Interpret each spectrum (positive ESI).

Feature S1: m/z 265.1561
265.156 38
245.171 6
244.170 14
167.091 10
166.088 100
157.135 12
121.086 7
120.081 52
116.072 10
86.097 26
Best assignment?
Composition C14H21N2O3+; not identified further. A better scan would help confirm this. Observed at 1.8 min.

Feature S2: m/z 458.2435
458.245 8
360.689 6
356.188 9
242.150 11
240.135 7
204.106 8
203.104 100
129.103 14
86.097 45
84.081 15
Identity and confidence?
By mass alone: 86.097 C5H12N+, 84.081 C5H10N+. No formula scored well. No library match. Observed at 1.3 min.

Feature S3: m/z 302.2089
231.169 7
195.094 4
186.130 5
185.130 46 C9H17N2O2+ loss of C5H11NO2
158.137 9
157.134 100 C8H17N2O+ loss of C6H11NO3
116.071 18 C5H10NO2+ loss of C9H18N2O2
110.072 5 C5H8N3+ loss of C9H20O4
86.097 65 C5H12N+
84.081 4
Best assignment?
[M+H]+ of C14H27N3O4; a weak lead is Ala-Ile-Val, CCC(C)C(NC(=O)C(C)N)C(=O)NC(C(=O)O)C(C)C or something close to it. Observed at 2.0 min.
Ranked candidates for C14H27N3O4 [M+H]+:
  Ala-Ile-Val, CCC(C)C(NC(=O)C(C)N)C(=O)NC(C(=O)O)C(C)C, p=0.56
  Ala-Leu-Val, CC(C)CC(NC(=O)C(C)N)C(=O)NC(C(=O)O)C(C)C, p=0.06
  none of these, p=0.38

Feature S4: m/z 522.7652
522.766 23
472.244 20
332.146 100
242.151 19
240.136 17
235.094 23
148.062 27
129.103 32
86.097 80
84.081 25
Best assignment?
By mass alone: 129.103 C6H13N2O+, 86.097 C5H12N+, 84.081 C5H10N+. No formula scored well. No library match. Observed at 2.0 min.

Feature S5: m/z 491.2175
491.217 5 C20H35N4O8S+ precursor
361.191 15
360.688 41
263.071 22
246.045 7 C9H12NO5S+
230.159 11
229.156 100 C11H21N2O3+
182.046 28 C8H8NO4+
171.077 8 C7H11N2O3+
116.071 5 C5H10NO2+
Which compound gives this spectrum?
C20H35N4O8S+; most likely C20H34N4O8S as [M+H]+. No structure assigned. Observed at 1.4 min.

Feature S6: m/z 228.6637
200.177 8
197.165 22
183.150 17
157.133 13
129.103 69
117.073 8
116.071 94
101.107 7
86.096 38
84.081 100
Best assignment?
No formula scored well. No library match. Observed at 1.4 min.

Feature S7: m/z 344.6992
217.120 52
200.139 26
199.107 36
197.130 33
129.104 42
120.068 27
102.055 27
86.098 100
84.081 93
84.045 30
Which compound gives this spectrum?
By mass alone: 129.104 C6H13N2O+, 102.055 C4H8NO2+, 86.098 C5H12N+, 84.081 C5H10N+, 84.045 C4H6NO+. No formula scored well. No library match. Observed at 1.8 min.

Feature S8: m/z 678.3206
678.321 100 C29H44N9O10+ precursor
435.201 22
417.190 10
322.116 32
304.105 49
294.120 12
244.131 28
235.083 66
217.073 13
190.062 29 C9H8N3O2+
Best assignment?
Ion formula probably C29H44N9O10+. Observed at 1.3 min.

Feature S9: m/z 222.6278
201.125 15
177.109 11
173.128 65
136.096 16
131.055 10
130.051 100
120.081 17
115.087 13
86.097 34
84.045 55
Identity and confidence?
No formula scored well. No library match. Observed at 1.3 min.

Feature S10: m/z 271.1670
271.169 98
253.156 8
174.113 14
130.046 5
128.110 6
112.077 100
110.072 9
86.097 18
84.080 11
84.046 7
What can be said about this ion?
Candidate ion formulas, none certain: C13H23N2O4+ (54% of fragment height). If right, neutral C13H22N2O4, [M+H]+. Assuming C13H23N2O4+: assigned ions: 253.156 C13H21N2O3+, 174.113 C8H16NO3+, 112.077 C6H10NO+, 86.097 C5H12N+, 84.080 C5H10N+. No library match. Observed at 1.6 min.

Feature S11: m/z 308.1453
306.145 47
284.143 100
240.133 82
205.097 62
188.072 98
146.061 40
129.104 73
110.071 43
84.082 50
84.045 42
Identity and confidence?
By mass alone: 84.082 C5H10N+, 84.045 C4H6NO+. No formula scored well. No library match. Observed at 1.5 min.

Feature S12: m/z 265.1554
245.171 13
244.170 53
226.155 16
157.133 47 C8H17N2O+ loss of C6H4O2
156.080 12
136.077 21
130.086 14 C6H12NO2+ loss of C8H9NO
129.102 25 C6H13N2O+ loss of C8H8O2
120.081 100 C8H10N+ loss of C6H11NO3
86.097 86 C5H12N+ loss of C9H9NO3
Best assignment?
C14H21N2O3+; most likely C14H20N2O3 as [M+H]+. No structure assigned. Observed at 1.4 min.

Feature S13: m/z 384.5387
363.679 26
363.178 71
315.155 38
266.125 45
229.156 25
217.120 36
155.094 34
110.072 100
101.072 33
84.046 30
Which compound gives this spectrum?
By mass alone: 101.072 C4H9N2O+, 84.046 C4H6NO+. No formula scored well. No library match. Observed at 1.9 min.

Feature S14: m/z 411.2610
316.187 8 C14H26N3O5+ loss of C6H9N
214.128 11
213.124 100 C10H17N2O3+ loss of C10H18N2O2
199.143 4
197.129 4
183.151 5 C10H19N2O+
183.113 4
171.149 8 C9H19N2O+
116.072 8 C5H10NO2+
86.097 12 C5H12N+
What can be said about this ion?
[M+H]+ of C20H34N4O5; probably CC(C)C(N)C(=O)NC(C(=O)N1CCCC1C(=O)N1CCCC1C(=O)O)C(C)C or a near isomer. Observed at 1.6 min.
Ranked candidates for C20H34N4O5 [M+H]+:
  CC(C)C(N)C(=O)NC(C(=O)N1CCCC1C(=O)N1CCCC1C(=O)O)C(C)C, p=0.75
  none of these, p=0.25

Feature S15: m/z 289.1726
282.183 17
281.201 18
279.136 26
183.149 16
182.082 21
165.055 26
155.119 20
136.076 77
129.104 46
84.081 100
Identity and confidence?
By mass alone: 155.119 C8H15N2O+, 84.081 C5H10N+. No formula scored well. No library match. Observed at 1.3 min.

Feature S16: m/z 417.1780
417.178 100 C20H25N4O6+ precursor
415.256 56
320.124 68 C15H18N3O5+ loss of C5H7NO
316.188 69
303.099 46 C15H15N2O5+ loss of C5H10N2O
284.140 95 C16H18N3O2+ loss of C4H7NO4
256.145 87 C15H18N3O+ loss of C5H7NO5
197.129 37 C10H17N2O2+
159.093 49 C10H11N2+
125.071 37 C6H9N2O+
Which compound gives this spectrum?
[M+H]+ of C20H24N4O6; probably O=C(O)CC(NC(=O)C(Cc1c[nH]c2ccccc12)NC(=O)C1CCCN1)C(=O)O or a near isomer. Observed at 1.5 min.
Ranked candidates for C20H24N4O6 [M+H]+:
  O=C(O)CC(NC(=O)C(Cc1c[nH]c2ccccc12)NC(=O)C1CCCN1)C(=O)O, p=0.78
  none of these, p=0.22

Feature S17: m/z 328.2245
229.152 9
214.165 7
213.161 51 C11H21N2O2+ loss of C5H9NO2
211.107 3
186.168 8
185.166 100 C10H21N2O+ loss of C6H9NO3
117.072 4
116.071 91 C5H10NO2+
110.072 5 C5H8N3+
86.097 50 C5H12N+
What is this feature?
[M+H]+ of C16H29N3O4; a weak lead is Ile-Val-Pro, CCC(C)C(N)C(=O)NC(C(=O)N1CCCC1C(=O)O)C(C)C or something close to it. Observed at 1.9 min.
Ranked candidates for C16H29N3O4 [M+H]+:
  Val-Leu-Pro, CC(C)CC(NC(=O)C(N)C(C)C)C(=O)N1CCCC1C(=O)O, p=0.29
  Val-Ile-Pro, CCC(C)C(NC(=O)C(N)C(C)C)C(=O)N1CCCC1C(=O)O, p=0.14
  Ile-Val-Pro, CCC(C)C(N)C(=O)NC(C(=O)N1CCCC1C(=O)O)C(C)C, p=0.06
  Leu-Val-Pro, CC(C)CC(N)C(=O)NC(C(=O)N1CCCC1C(=O)O)C(C)C, p=0.05
  none of these, p=0.46

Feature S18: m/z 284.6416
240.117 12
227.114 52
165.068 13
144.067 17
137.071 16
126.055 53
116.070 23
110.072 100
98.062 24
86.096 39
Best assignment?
No formula scored well. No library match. Observed at 1.4 min.

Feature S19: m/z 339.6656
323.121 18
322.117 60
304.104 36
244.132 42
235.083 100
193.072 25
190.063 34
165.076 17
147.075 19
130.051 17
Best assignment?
By mass alone: 130.051 C5H8NO3+. No formula scored well. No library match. Observed at 1.6 min.

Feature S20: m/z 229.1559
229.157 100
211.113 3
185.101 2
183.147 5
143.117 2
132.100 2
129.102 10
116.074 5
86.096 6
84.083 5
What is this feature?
By mass alone: 86.096 C5H12N+. No formula scored well. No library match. Observed at 2.0 min.

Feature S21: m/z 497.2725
497.276 11 C22H37N6O7+ precursor
343.197 3
268.168 5 C13H22N3O3+
244.130 3
240.172 6 C12H22N3O2+
231.118 11
230.115 100 C9H16N3O4+
213.090 5 C10H9N6+
155.081 17 C7H11N2O2+
127.087 18 C6H11N2O+
Which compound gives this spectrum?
[M+H]+ of C22H36N6O7; a weak lead is CCC(C)C(NC(=O)C1CCCN1C(=O)CN)C(=O)N1CCCC1C(=O)NC(CC(N)=O)C(=O)O or something close to it. Observed at 2.0 min.
Ranked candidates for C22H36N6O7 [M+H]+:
  CCC(C)C(NC(=O)C1CCCN1C(=O)CN)C(=O)N1CCCC1C(=O)NC(CC(N)=O)C(=O)O, p=0.30
  CC(C)CC(NC(=O)C1CCCN1C(=O)CN)C(=O)N1CCCC1C(=O)NC(CC(N)=O)C(=O)O (in silico), p=0.10
  none of these, p=0.60

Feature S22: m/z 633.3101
631.300 30
528.269 44 C23H38N5O9+ loss of C3H7NO3
399.225 74
344.182 80 C15H26N3O6+
300.159 66
244.165 30
217.084 25 C9H9N6O+
187.072 52 C7H11N2O4+
159.078 33
86.097 100 C5H12N+
Identity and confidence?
Ion formula probably C26H45N6O12+. Observed at 1.7 min.

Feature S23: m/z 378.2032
264.145 4
263.141 31 C14H19N2O3+ loss of C5H9NO2
236.146 10
235.145 80 C13H19N2O2+ loss of C6H9NO3
137.080 10
136.076 100 C8H10NO+
119.050 5 C8H7O+
117.074 4
116.071 80 C5H10NO2+
91.056 5
Annotation?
[M+H]+ of C19H27N3O5; probably Tyr-Val-Pro, CC(C)C(NC(=O)C(N)Cc1ccc(O)cc1)C(=O)N1CCCC1C(=O)O or a near isomer. Class: Carboxylic acids and derivatives. Observed at 1.4 min.
Ranked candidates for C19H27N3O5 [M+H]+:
  Tyr-Val-Pro, CC(C)C(NC(=O)C(N)Cc1ccc(O)cc1)C(=O)N1CCCC1C(=O)O, p=0.70
  Val-Tyr-Pro, CC(C)C(N)C(=O)NC(Cc1ccc(O)cc1)C(=O)N1CCCC1C(=O)O, p=0.12
  none of these, p=0.18

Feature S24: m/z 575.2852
575.286 100 C27H39N6O8+ precursor
573.290 12
511.286 20
428.218 15
358.179 25
331.162 14 C13H23N4O6+
294.183 15 C15H24N3O3+
217.134 13 C13H17N2O+
181.097 17 C9H13N2O2+
86.097 18 C5H12N+
Which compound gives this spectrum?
[M+H]+ of C27H38N6O8; a weak lead is NC(=O)CCC(NC(=O)C1CCCN1C(=O)C1CCCN1C(=O)C(N)Cc1ccccc1)C(=O)NC(CO)C(=O)O or something close to it. Class: Polypeptides. A better scan would help confirm this. Observed at 1.6 min.
Ranked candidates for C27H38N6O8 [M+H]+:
  NC(=O)CCC(NC(=O)C1CCCN1C(=O)C1CCCN1C(=O)C(N)Cc1ccccc1)C(=O)NC(CO)C(=O)O, p=0.65
  none of these, p=0.35

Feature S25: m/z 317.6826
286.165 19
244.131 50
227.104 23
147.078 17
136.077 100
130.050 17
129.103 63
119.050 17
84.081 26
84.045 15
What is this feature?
By mass alone: 84.081 C5H10N+, 84.045 C4H6NO+. No formula scored well. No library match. Observed at 1.4 min.

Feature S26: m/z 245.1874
245.188 17 C12H25N2O3+ precursor
226.128 4
199.178 5
198.133 9
132.103 11 C6H14NO2+ loss of C6H11NO
130.051 2
120.081 3
87.100 4
86.097 100 C5H12N+ loss of C7H13NO3
84.046 4 C4H6NO+ loss of C8H19NO2
What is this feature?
C12H25N2O3+; most likely C12H24N2O3 as [M+H]+. No structure assigned. A better scan would help confirm this. Observed at 2.0 min.
Ranked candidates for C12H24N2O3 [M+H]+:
  Leucylleucine, CC(C)CC(N)C(=O)NC(CC(C)C)C(=O)O, p=0.06
  H-Leu-Ile-OH, CCC(C)C(NC(=O)C(N)CC(C)C)C(=O)O, p=0.05
  none of these, p=0.89

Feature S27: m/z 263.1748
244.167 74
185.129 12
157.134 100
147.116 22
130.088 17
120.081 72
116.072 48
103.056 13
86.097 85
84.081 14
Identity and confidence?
By mass alone: 120.081 C8H10N+, 116.072 C5H10NO2+, 86.097 C5H12N+, 84.081 C5H10N+. No formula scored well. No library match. Observed at 1.9 min.

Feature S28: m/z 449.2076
334.145 17 C13H24N3O5S+ loss of C5H9NO2
318.165 13
316.134 77 C13H22N3O4S+ loss of C5H11NO3
247.112 90 C10H19N2O3S+
203.104 69 C8H15N2O4+
185.093 65 C8H13N2O3+
175.109 27 C7H15N2O3+
130.087 29 C6H12NO2+
116.071 56 C5H10NO2+
104.053 100 C4H10NS+
Identity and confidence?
[M+H]+ of C18H32N4O7S; probably CSCCC(NC(=O)C(NC(=O)C(N)C(C)O)C(C)O)C(=O)N1CCCC1C(=O)O or a near isomer. Observed at 1.6 min.
Ranked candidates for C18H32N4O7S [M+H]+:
  CSCCC(NC(=O)C(NC(=O)C(N)C(C)O)C(C)O)C(=O)N1CCCC1C(=O)O, p=0.78
  none of these, p=0.22

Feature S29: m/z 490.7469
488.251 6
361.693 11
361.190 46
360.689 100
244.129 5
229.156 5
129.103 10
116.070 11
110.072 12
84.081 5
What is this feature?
By mass alone: 116.070 C5H10NO2+, 84.081 C5H10N+. No formula scored well. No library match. Observed at 1.7 min.

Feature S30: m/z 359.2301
289.161 28
246.145 22 C10H20N3O4+ loss of C6H11NO
189.125 41 C8H17N2O3+ loss of C8H14N2O2
171.114 35 C8H15N2O2+ loss of C8H16N2O3
157.098 23 C7H13N2O2+
129.103 50 C6H13N2O+
116.070 100 C5H10NO2+
110.072 53 C5H8N3+
86.097 70 C5H12N+
84.081 33 C5H10N+
Annotation?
C16H31N4O5+; most likely C16H30N4O5 as [M+H]+. No structure assigned. A better scan would help confirm this. Observed at 1.7 min.

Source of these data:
Organism or sample type: Escherichia coli
Acquired on: maXis 4G
Study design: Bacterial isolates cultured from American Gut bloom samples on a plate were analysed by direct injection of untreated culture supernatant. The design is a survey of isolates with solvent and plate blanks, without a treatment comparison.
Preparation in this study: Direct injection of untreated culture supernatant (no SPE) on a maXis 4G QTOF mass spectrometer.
Method: direct injection, maXis 4G
Extract: untreated, no SPE
Material: culture supernatant
Setting: American Gut bloom isolates
Dataset: AMG Bloom Attack untreated supernatant
Repository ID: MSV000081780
